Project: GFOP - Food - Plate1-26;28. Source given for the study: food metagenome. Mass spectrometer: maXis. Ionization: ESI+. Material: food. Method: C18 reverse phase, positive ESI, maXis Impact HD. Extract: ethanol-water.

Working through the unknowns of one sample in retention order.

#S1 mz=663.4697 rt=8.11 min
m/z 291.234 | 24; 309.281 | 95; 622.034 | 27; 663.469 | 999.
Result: Ion formula probably C33H68NaO11+. This ion alone may not settle the call. Confidence 0.76.
Fragment ions: 663.469 = C33H68NaO11+ precursor | 309.281 = C20H37O2+

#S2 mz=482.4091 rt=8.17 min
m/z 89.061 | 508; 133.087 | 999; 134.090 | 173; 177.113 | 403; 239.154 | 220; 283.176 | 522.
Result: Ion formula probably C25H56NO7+. This scan alone may not settle the call.

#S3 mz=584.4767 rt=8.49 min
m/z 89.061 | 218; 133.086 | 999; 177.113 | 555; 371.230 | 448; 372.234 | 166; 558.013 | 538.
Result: [M+NH4]+ of C30H62O9; a weak lead is CCCCCCCCCCCCCCOCCOCCOCCOCCOCCOCCOCCOCCO or something close to it. This scan alone may not settle the call. Confidence 0.51.
Fragment ions: 371.230 = C16H35O9+ | 177.113 = C8H17O4+ | 133.086 = C6H13O3+
Possible structures for C30H62O9 [M+NH4]+ (probability): CCCCCCCCCCCCCCOCCOCCOCCOCCOCCOCCOCCOCCO (0.51) | other (0.49)

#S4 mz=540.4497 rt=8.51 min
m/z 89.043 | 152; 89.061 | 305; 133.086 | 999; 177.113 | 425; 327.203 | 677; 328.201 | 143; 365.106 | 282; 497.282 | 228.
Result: Ion formula probably C28H62NO8+. This scan alone may not settle the call. Confidence 0.73.
Fragment ions: 327.203 = C14H31O8+
Possible structures for C28H58O8 [M+NH4]+ (probability): CCCCCCCCCCCCCCOCCOCCOCCOCCOCCOCCOCCO (0.27) | other (0.73)

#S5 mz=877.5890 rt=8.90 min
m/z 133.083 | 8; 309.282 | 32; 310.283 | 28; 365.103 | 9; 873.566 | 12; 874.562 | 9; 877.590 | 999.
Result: Ion formula probably C44H86NaO15+. This ion alone may not settle the call.

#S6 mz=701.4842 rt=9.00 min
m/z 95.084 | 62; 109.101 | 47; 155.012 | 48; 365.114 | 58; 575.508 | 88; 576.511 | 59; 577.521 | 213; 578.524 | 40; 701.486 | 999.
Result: Ion formula probably C36H70NaO11+. This ion alone may not settle the call.

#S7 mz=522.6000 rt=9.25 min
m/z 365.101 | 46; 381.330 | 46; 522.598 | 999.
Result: Ion formula probably C36H76N+. This scan alone may not settle the call.

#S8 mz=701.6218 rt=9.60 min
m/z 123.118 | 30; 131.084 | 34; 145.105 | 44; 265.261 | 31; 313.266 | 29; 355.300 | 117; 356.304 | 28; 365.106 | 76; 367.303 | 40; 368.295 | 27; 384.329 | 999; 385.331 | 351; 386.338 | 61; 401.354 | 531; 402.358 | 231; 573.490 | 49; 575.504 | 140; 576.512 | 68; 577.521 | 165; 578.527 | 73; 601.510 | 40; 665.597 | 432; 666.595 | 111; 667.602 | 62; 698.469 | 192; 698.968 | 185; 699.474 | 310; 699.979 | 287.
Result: Ion formula probably C44H81N2O4+.

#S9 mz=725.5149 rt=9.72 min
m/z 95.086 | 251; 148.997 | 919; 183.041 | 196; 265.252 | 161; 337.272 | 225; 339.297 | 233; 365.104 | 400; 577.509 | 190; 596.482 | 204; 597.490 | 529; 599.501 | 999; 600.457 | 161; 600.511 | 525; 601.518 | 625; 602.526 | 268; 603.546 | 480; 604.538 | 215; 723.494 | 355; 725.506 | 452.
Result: C41H74O8P+; most likely C41H73O8P as [M+H]+. No structure assigned. Confidence 0.83.
Fragment ions: 725.506 = C41H74O8P+ precursor | 604.538 = C39H72O4+• | 602.526 = C39H70O4+• | 601.518 = C39H69O4+ | 600.511 = C39H68O4+• | 599.501 = C39H67O4+ | 597.490 = C39H65O4+ | 596.482 = C39H64O4+• | 337.272 = C21H37O3+ | 265.252 = C18H33O+ | 183.041 = C5H12O5P+ | 95.086 = C7H11+
Possible structures for C41H73O8P [M+H]+ (probability): CCCCCC=CCC=CCCCCCCCC(=O)OCC(COP(=O)(O)OCC)OC(=O)CCCCCCCC=CCC=CCCCCC (0.30) | CCC=CCC=CCC=CCCCCCCCCCC(=O)OC(COC(=O)CCCCCCCC=CCCCCCC)COP(=O)(O)OCC (0.07) | CCCCC=CCC=CCCCCCCCC(=O)OCC(COP(=O)(O)OCC)OC(=O)CCCCCCCC=CCC=CCCCCCC (0.03) | other (0.60)

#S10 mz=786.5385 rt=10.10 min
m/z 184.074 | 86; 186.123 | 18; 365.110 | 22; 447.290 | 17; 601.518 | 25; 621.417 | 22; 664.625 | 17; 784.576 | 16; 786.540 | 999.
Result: Ion formula probably C46H77NO7P+. This scan alone may not settle the call. Confidence 0.57.
Fragment ions: 786.540 = C46H77NO7P+ precursor | 601.518 = C39H69O4+ | 447.290 = C30H39O3+ | 184.074 = C5H15NO4P+

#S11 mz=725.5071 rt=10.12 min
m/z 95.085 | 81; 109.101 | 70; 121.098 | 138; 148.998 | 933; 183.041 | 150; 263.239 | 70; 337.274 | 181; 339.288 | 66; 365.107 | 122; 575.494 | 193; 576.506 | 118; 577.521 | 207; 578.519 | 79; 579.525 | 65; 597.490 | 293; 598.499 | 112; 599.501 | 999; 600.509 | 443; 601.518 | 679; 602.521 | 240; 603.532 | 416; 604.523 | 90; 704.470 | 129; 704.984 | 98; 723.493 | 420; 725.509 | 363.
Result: C41H74O8P+; most likely C41H73O8P as [M+H]+. No structure assigned. This scan alone may not settle the call. Confidence 0.75.
Fragment ions: 725.509 = C41H74O8P+ precursor | 603.532 = C39H71O4+ | 601.518 = C39H69O4+ | 600.509 = C39H68O4+• | 599.501 = C39H67O4+ | 598.499 = C39H66O4+• | 597.490 = C39H65O4+ | 577.521 = C37H69O4+ | 339.288 = C21H39O3+ | 337.274 = C21H37O3+ | 263.239 = C18H31O+ | 183.041 = C5H12O5P+ | 109.101 = C8H13+ | 95.085 = C7H11+
Possible structures for C41H73O8P [M+H]+ (probability): CCCCCC=CCC=CCCCCCCCC(=O)OCC(COP(=O)(O)OCC)OC(=O)CCCCCCCC=CCC=CCCCCC (0.30) | CCC=CCC=CCC=CCCCCCCCCCC(=O)OC(COC(=O)CCCCCCCC=CCCCCCC)COP(=O)(O)OCC (0.06) | other (0.64)

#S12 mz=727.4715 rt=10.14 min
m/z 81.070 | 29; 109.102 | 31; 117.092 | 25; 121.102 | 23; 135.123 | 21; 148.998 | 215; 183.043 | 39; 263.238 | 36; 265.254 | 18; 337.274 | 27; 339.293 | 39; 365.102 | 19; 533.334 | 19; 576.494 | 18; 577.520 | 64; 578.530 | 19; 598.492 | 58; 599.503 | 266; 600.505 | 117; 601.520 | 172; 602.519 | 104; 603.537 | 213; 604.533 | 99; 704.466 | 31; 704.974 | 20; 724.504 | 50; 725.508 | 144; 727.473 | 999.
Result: Low-mass fragments fit 117.092 C6H13O2+, 109.102 C8H13+, 81.070 C6H9+.

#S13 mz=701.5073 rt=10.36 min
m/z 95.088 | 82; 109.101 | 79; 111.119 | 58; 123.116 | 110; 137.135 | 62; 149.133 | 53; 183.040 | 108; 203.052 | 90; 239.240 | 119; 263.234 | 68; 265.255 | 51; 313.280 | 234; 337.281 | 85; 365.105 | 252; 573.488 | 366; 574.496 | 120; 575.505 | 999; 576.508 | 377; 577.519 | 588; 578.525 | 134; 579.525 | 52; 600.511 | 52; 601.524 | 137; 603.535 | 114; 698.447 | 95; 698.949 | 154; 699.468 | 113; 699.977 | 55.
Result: [M+H]+ of C39H73O8P; a weak lead is CCCCCC=CCC=CCCCCCCCC(=O)OCC(COP(=O)(O)OCC)OC(=O)CCCCCCCCCCCCCCC or something close to it. Confidence 0.53.
Fragment ions: 603.535 = C39H71O4+ (loss of H3PO4) | 577.519 = C37H69O4+ | 575.505 = C37H67O4+ | 574.496 = C37H66O4+• | 573.488 = C37H65O4+ | 149.133 = C11H17+ | 123.116 = C9H15+ | 109.101 = C8H13+
Possible structures for C39H73O8P [M+H]+ (probability): 1-palmitoyl-2-linoleoyl-glycero-3-phosphoethanol, CCCCCC=CCC=CCCCCCCCC(=O)OC(COC(=O)CCCCCCCCCCCCCCC)COP(=O)(O)OCC (0.30) | CCCCCC=CCC=CCCCCCCCC(=O)OCC(COP(=O)(O)OCC)OC(=O)CCCCCCCCCCCCCCC (0.14) | other (0.56)

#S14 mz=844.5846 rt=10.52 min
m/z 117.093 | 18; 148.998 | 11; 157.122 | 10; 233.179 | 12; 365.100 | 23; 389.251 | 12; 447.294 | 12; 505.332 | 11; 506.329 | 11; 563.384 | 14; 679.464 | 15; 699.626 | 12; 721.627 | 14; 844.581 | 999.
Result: Ion formula probably C49H83NO8P+. This scan alone may not settle the call.

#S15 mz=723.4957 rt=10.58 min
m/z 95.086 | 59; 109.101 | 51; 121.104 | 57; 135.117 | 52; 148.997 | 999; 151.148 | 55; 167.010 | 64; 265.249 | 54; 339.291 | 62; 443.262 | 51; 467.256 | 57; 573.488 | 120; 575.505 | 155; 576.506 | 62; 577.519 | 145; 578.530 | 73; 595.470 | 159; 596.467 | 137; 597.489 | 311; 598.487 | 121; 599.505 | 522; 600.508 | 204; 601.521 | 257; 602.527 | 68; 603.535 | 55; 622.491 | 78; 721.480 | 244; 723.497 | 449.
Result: C39H73NaO8P+; most likely C39H73O8P as [M+Na]+. No structure assigned. This ion alone may not settle the call. Confidence 0.71.
Fragment ions: 723.497 = C39H73NaO8P+ precursor | 603.535 = C37H72NaO4+ | 599.505 = C37H68NaO4+ | 575.505 = C37H67O4+ | 467.256 = C23H41NaO6P+ | 339.291 = C21H39O3+ | 265.249 = C16H34NaO+ | 151.148 = C11H19+ | 148.997 = C2H7NaO4P+ | 135.117 = C10H15+ | 109.101 = C8H13+ | 95.086 = C7H11+

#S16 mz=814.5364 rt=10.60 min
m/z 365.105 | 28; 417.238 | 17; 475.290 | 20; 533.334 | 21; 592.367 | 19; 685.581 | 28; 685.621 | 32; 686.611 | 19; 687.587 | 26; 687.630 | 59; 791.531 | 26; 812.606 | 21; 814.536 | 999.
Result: Ion formula probably C47H77NO8P+. This scan alone may not settle the call.

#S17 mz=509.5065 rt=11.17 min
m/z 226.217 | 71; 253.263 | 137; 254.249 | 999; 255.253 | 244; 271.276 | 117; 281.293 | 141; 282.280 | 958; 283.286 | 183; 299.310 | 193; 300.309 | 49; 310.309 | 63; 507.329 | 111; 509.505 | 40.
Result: [M+H]+ of C32H64N2O2; a weak lead is N-[2-(tetradecanoylamino)ethyl]hexadecanamide, CCCCCCCCCCCCCCCC(=O)NCCNC(=O)CCCCCCCCCCCCC or something close to it. Class: Fatty Acyls. Confidence 0.50.
Fragment ions: 509.505 = C32H65N2O2+ precursor | 310.309 = C20H40NO+ | 282.280 = C18H36NO+ | 281.293 = C18H37N2+ | 271.276 = C16H35N2O+ | 254.249 = C16H32NO+ | 253.263 = C16H33N2+ | 226.217 = C14H28NO+
Possible structures for C32H64N2O2 [M+H]+ (probability): N-[2-(tetradecanoylamino)ethyl]hexadecanamide, CCCCCCCCCCCCCCCC(=O)NCCNC(=O)CCCCCCCCCCCCC (0.50) | other (0.50)

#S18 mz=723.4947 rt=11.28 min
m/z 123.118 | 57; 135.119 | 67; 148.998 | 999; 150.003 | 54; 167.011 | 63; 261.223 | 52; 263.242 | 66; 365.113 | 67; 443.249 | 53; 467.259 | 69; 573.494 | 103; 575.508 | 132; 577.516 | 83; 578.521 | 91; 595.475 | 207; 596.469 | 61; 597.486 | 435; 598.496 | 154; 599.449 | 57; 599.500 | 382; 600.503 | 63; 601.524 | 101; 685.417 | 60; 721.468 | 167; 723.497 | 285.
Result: [M+Na]+ of C39H73O8P; a weak lead is CCCCCC=CCC=CCCCCCCCC(=O)OCC(COP(=O)(O)OCC)OC(=O)CCCCCCCCCCCCCCC or something close to it. Class: Glycerophospholipids. Confidence 0.52.
Fragment ions: 723.497 = C39H73NaO8P+ precursor | 599.500 = C37H68NaO4+ | 598.496 = C37H67NaO4+• | 148.998 = C2H7NaO4P+ | 123.118 = C9H15+
Possible structures for C39H73O8P [M+Na]+ (probability): 1-palmitoyl-2-linoleoyl-glycero-3-phosphoethanol, CCCCCC=CCC=CCCCCCCCC(=O)OC(COC(=O)CCCCCCCCCCCCCCC)COP(=O)(O)OCC (0.30) | CCCCCC=CCC=CCCCCCCCC(=O)OCC(COP(=O)(O)OCC)OC(=O)CCCCCCCCCCCCCCC (0.20) | CCCCCC=CCC=CCCCCCCCC(=O)OC(COC(=O)C(C)CCCCCCCCCCCCC)COP(=O)(O)OCC (0.04) | other (0.46)

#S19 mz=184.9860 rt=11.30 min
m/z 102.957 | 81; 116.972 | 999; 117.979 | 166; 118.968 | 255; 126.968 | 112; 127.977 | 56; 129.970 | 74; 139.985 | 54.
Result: Reads as inorganic or metal-containing ion. Confidence 0.80.
